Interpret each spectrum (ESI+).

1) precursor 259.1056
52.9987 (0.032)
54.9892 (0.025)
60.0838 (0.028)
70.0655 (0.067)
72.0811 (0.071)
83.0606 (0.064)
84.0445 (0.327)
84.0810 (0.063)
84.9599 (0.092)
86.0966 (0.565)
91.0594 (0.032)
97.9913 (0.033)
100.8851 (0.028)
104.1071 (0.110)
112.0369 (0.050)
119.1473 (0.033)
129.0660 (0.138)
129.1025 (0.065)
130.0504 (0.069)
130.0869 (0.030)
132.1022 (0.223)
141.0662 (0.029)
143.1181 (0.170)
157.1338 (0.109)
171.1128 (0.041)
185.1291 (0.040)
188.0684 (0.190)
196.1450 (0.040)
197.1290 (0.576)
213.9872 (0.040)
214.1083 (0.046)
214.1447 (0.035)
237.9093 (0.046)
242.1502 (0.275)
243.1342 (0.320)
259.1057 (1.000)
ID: Ion C12H16N2NaO3+, likely [M+Na]+ of C12H16N2O3; structure open. This ion alone may not settle the call. Confidence 0.92. Retention time: 0.6 min.
Peak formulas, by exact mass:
- 259.1057 = precursor
- 188.0684 = C9H11NNaO2+
- 171.1128 = C8H15N2O2+
- 141.0662 = C6H9N2O2+
- 132.1022 = C6H14NO2+
- 130.0869 = C6H12NO2+
- 130.0504 = C5H8NO3+
- 129.1025 = C6H13N2O+
- 129.0660 = C5H9N2O2+
- 112.0369 = C3H7NNaO2+
- 86.0966 = C5H12N+
- 84.0810 = C5H10N+
- 84.0445 = C4H6NO+
- 83.0606 = C4H7N2+
- 72.0811 = C4H10N+
- 70.0655 = C4H8N+

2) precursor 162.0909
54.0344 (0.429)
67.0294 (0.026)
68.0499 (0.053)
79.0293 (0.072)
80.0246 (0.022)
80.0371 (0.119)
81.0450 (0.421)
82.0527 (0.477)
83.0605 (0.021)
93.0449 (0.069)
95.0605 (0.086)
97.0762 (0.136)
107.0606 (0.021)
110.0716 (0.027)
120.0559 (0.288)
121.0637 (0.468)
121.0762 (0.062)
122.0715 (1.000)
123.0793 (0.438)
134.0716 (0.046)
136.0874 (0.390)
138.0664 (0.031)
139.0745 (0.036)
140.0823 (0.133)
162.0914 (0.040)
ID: Fragments with one fitting formula: 122.0715 C6H8N3+, 121.0762 C7H9N2+, 120.0559 C6H6N3+, 95.0605 C5H7N2+, 93.0449 C5H5N2+, 68.0499 C4H6N+. Formula: undetermined. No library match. Retention time: 7.5 min.

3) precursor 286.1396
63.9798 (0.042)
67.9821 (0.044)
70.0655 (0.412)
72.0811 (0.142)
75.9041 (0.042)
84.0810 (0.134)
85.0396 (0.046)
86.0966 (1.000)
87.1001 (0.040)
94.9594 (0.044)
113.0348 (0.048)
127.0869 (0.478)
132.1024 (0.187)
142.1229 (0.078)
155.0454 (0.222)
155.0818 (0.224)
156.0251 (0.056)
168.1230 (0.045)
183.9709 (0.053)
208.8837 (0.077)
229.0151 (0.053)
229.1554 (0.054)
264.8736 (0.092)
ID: Ion formula probably C12H20N3O5+. A better scan would help confirm this. Confidence 0.81. Retention time: 1.6 min.
Peak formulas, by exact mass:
- 155.0818 = C7H11N2O2+
- 155.0454 = C6H7N2O3+
- 142.1229 = C8H16NO+
- 132.1024 = C6H14NO2+
- 127.0869 = C6H11N2O+
- 113.0348 = C4H5N2O2+
- 86.0966 = C5H12N+
- 85.0396 = C3H5N2O+
- 84.0810 = C5H10N+
- 72.0811 = C4H10N+
- 70.0655 = C4H8N+
Candidates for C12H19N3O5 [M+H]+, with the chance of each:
- 25% CC(C)CC(NC(=O)CCC1NC(=O)NC1=O)C(=O)O
- 75% none of these

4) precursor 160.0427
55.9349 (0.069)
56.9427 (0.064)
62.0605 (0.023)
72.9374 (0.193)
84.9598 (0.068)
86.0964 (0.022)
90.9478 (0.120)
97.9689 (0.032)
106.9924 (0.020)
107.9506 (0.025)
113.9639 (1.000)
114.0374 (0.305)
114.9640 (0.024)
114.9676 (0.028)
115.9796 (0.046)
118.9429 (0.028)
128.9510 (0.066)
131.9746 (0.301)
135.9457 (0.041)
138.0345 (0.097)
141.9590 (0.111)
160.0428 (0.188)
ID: Likely chromium adduct ion: CrC4H14NO2+. Confidence 0.62. Retention time: 2.4 min.

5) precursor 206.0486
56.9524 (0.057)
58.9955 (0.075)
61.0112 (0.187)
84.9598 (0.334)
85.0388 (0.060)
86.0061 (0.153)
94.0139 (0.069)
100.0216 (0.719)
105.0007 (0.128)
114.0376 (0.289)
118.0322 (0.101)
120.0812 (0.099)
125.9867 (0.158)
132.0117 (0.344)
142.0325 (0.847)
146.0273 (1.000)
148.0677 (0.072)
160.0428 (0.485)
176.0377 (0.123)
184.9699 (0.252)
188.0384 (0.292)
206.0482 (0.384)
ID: Ion C7H12NO4S+, likely [M+H]+ of C7H11NO4S; structure open. Confidence 0.82. Retention time: 0.9 min.
Peak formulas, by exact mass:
- 206.0482 = precursor
- 188.0384 = C7H10NO3S+
- 176.0377 = C6H10NO3S+
- 160.0428 = C6H10NO2S+
- 146.0273 = C5H8NO2S+
- 142.0325 = C6H8NOS+
- 132.0117 = C4H6NO2S+
- 125.9867 = CH4NO4S+
- 118.0322 = C4H8NOS+
- 114.0376 = C5H8NS+
- 105.0007 = C3H5O2S+
- 100.0216 = C4H6NS+
- 94.0139 = CH4NO4+
- 86.0061 = C3H4NS+
- 61.0112 = C2H5S+
- 58.9955 = C2H3S+
Candidates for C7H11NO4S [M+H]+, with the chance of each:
- 9% CC(C(=O)O)C1NC(C(=O)O)CS1 (in silico)
- 6% CC(=O)C(O)C1NC(C(=O)O)CS1 (in silico)
- 85% none of these

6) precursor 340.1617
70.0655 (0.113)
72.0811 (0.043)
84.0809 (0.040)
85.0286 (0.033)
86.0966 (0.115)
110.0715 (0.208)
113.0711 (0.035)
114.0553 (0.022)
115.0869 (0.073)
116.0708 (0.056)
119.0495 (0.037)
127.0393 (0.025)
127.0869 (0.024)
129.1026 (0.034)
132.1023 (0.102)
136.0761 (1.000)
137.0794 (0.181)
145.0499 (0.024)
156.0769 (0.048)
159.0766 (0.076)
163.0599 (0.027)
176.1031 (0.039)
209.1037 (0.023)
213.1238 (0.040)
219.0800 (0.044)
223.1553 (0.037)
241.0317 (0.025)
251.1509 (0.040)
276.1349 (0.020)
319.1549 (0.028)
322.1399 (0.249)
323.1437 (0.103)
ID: Fragments with one fitting formula: 159.0766 C6H11N2O3+, 136.0761 C8H10NO+, 132.1023 C6H14NO2+, 116.0708 C5H10NO2+, 115.0869 C5H11N2O+, 110.0715 C5H8N3+, 86.0966 C5H12N+, 70.0655 C4H8N+. Possible markers: 136.0761 (tyrosine immonium), 110.0715 (histidine immonium). Tentative formulas, best first: C14H22N5O5+ (84% of fragment height). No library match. Retention time: 0.3 min.

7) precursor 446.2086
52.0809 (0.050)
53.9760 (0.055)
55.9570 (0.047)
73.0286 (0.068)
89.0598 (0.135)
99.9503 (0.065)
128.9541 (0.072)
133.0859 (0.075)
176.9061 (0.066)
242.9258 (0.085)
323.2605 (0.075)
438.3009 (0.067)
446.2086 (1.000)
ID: The ion is C21H33N3NaO4S+. This ion alone may not settle the call. Retention time: 3.5 min.

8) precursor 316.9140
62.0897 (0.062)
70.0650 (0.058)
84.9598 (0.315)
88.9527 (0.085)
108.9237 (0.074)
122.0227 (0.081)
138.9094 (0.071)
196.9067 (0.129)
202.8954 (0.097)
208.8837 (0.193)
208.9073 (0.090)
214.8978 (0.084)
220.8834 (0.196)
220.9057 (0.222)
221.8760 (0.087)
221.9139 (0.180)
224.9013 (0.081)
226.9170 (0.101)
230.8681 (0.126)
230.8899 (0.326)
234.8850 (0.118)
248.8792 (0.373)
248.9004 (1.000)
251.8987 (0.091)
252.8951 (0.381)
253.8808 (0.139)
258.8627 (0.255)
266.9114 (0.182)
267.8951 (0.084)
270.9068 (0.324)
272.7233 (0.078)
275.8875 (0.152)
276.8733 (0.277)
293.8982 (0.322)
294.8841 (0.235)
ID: Reads as inorganic or metal-containing ion. Confidence 0.80. Retention time: 8.5 min.

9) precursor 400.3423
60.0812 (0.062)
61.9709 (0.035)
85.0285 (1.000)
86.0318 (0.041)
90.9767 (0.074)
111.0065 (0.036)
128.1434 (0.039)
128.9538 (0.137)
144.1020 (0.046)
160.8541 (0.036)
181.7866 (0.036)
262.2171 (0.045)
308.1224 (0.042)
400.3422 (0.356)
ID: The ion is C23H46NO4+. A better scan would help confirm this. Confidence 0.97. Retention time: 5.4 min.
Peak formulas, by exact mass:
- 400.3422 = precursor
- 144.1020 = C7H14NO2+
- 85.0285 = C4H5O2+
- 60.0812 = C3H10N+

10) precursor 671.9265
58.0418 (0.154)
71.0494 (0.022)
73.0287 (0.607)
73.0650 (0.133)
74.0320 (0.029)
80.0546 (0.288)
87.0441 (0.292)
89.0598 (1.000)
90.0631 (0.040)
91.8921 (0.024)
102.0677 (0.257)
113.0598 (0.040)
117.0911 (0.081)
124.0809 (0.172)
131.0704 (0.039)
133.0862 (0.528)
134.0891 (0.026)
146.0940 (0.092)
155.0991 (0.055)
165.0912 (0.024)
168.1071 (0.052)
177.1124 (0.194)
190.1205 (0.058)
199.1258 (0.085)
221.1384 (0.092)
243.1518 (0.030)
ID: Fragments with one fitting formula: 133.0862 C6H13O3+, 117.0911 C6H13O2+, 89.0598 C4H9O2+, 87.0441 C4H7O2+, 73.0650 C4H9O+, 73.0287 C3H5O2+. Possible markers: 133.0862 (polyethylene glycol unit), 89.0598 (polyethylene glycol unit). Formula: undetermined. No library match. Retention time: 4.1 min.

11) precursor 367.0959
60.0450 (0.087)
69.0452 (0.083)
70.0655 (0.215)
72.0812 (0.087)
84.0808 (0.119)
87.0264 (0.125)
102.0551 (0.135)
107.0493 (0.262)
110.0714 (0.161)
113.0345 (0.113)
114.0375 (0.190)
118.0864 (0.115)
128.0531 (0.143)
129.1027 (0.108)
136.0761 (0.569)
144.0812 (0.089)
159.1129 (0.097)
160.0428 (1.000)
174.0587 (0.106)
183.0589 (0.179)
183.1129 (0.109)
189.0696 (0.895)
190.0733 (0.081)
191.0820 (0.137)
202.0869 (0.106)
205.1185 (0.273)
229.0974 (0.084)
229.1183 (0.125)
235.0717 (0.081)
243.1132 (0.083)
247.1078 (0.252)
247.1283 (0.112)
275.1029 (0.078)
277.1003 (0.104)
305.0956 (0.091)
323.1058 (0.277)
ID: Ion C16H19N2O6S+, likely [M+H]+ of C16H18N2O6S; structure open. Confidence 0.88. Retention time: 0.5 min.
Peak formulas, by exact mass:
- 323.1058 = C15H19N2O4S+
- 305.0956 = C15H17N2O3S+
- 277.1003 = C14H17N2O2S+
- 275.1029 = C14H15N2O4+
- 247.1078 = C13H15N2O3+
- 243.1132 = C14H15N2O2+
- 235.0717 = C11H11N2O4+
- 229.0974 = C13H13N2O2+
- 202.0869 = C12H12NO2+
- 191.0820 = C10H11N2O2+
- 183.1129 = C9H15N2O2+
- 183.0589 = C8H11N2OS+
- 174.0587 = C7H12NO2S+
- 160.0428 = C6H10NO2S+
- 144.0812 = C10H10N+
- 136.0761 = C8H10NO+
- 129.1027 = C6H13N2O+
- 128.0531 = C6H10NS+
- 118.0864 = C5H12NO2+
- 114.0375 = C5H8NS+
- 113.0345 = C4H5N2O2+
- 107.0493 = C7H7O+
- 102.0551 = C4H8NO2+
- 87.0264 = C4H7S+
- 84.0808 = C5H10N+
- 72.0812 = C4H10N+
- 70.0655 = C4H8N+
- 69.0452 = C3H5N2+
- 60.0450 = C2H6NO+

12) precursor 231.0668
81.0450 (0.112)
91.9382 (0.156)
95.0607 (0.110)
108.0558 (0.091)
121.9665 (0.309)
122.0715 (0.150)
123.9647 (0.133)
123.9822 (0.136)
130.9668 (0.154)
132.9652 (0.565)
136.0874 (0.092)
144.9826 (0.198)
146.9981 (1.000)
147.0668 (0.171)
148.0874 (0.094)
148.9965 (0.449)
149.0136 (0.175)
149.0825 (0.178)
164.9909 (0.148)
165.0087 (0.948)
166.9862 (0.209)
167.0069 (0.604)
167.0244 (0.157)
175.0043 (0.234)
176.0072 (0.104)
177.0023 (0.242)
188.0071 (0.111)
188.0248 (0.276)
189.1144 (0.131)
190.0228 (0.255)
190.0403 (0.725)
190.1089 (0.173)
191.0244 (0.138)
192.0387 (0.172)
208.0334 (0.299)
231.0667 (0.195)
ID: Likely iron adduct ion: FeC7H17N3O2+. Confidence 0.83. Retention time: 8.2 min.

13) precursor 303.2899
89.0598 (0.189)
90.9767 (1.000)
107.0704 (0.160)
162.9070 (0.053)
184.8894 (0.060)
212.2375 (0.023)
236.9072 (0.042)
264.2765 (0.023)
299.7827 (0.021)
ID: Ion formula probably C18H39O3+. The call may need more than this one scan. Some main peaks are unassigned, so the spectrum may be mixed. Retention time: 6.7 min.

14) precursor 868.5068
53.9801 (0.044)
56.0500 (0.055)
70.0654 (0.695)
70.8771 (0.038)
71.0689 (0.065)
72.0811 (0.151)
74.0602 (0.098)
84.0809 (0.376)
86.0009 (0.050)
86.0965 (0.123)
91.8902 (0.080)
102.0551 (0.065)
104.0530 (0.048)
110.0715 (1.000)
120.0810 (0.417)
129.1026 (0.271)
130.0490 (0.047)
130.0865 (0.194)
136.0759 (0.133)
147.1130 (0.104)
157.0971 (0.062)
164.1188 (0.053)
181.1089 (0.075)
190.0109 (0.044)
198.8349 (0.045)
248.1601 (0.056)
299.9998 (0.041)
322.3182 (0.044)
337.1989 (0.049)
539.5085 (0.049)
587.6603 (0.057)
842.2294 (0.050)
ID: Fragments with one fitting formula: 164.1188 C9H14N3+, 157.0971 C7H13N2O2+, 147.1130 C6H15N2O2+, 136.0759 C8H10NO+, 130.0865 C6H12NO2+, 129.1026 C6H13N2O+, 120.0810 C8H10N+, 110.0715 C5H8N3+, 102.0551 C4H8NO2+, 86.0965 C5H12N+, 84.0809 C5H10N+, 74.0602 C3H8NO+, 72.0811 C4H10N+, 70.0654 C4H8N+. Possible markers: 120.0810 (phenylalanine immonium), 110.0715 (histidine immonium), 84.0809 (lysine or pipecolate immonium). Formula: undetermined. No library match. Retention time: 3.3 min.

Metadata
Sample origin: Homo sapiens
MS platform: Q Exactive
Study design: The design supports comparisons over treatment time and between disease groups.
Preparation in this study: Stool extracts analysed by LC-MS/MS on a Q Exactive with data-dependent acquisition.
Time: week 4
Clinical group: ulcerative colitis
Material: feces
Title: Untargeted Metabolomics Samples UCSD
Accession: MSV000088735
